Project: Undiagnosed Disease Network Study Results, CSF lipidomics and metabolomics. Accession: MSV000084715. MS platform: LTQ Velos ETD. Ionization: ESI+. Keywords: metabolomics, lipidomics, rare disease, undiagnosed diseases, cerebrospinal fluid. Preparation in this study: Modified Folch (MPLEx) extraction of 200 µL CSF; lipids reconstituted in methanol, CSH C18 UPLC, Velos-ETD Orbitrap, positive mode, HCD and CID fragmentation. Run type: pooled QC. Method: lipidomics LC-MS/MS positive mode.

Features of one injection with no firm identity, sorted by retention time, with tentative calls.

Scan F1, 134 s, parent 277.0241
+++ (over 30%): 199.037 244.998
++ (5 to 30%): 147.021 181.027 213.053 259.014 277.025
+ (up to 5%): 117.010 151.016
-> Probably not a sample metabolite as such: iron adduct ion, FeC8H15NO6+. Confidence 0.53.

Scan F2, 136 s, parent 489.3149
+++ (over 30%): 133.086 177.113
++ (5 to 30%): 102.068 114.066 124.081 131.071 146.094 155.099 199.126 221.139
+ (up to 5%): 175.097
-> By mass alone: 133.086 C6H13O3+, 131.071 C6H11O3+, 114.066 C4H8N3O+.

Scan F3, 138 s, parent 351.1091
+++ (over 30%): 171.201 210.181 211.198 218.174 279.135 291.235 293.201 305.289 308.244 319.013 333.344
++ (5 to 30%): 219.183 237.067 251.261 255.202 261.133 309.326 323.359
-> Not annotated.

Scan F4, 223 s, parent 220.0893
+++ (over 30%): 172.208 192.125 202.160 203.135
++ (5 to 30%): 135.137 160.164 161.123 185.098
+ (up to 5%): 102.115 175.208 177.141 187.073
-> Composition C13H15ClN+; not identified further. Another ion of the same compound would help confirm this.

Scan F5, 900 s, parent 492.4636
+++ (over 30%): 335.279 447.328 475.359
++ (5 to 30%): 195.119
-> Tentative composition C28H62NO5+. This scan alone may not settle the call. Much of the strong signal is not assigned to this ion.

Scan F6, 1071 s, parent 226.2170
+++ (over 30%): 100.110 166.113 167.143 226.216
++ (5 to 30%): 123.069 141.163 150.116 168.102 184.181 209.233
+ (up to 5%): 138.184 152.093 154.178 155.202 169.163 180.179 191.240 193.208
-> Losses from the precursor: C3H9N to 167.143. By mass alone: 167.143 C11H19O+.

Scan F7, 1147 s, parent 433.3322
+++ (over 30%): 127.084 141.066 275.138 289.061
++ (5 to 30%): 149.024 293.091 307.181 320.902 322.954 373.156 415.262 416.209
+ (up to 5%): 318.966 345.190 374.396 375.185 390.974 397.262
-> Tentative composition C27H45O4+. The call may need more than this one scan. Much of the strong signal is not assigned to this ion.

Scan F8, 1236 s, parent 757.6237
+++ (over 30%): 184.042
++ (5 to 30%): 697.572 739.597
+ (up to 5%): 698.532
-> Tentative composition C43H86N2O6P+. This scan alone may not settle the call.

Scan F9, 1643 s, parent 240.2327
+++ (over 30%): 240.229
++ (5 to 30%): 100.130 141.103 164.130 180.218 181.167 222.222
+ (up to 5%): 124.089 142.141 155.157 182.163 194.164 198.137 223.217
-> Losses from the precursor: H2O to 222.222.
